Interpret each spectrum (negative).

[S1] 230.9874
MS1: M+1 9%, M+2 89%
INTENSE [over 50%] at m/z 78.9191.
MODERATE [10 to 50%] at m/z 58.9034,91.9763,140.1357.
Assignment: Reads as inorganic or metal-containing ion. Estimated probability 0.65. RT = 7.6 min CE 53.

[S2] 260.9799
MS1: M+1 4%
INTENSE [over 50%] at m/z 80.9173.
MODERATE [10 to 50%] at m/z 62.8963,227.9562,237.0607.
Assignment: Reads as inorganic or metal-containing ion. Estimated probability 0.65. RT = 7.6 min CE 53.

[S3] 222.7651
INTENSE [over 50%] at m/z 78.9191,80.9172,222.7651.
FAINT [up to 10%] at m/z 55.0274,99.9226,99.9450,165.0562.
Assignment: Reads as inorganic or metal-containing ion. Estimated probability 0.65. RT = 7.6 min CE 53.

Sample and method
Sample origin: Rattus norvegicus
MS platform: Thermo Q Exactive Orbitrap
Dose: 15 mg/kg/day
Time: 3 weeks treatment
Material: serum
Treatment: fluoxetine
Health: control (group housed)
This injection: group: Control
Title: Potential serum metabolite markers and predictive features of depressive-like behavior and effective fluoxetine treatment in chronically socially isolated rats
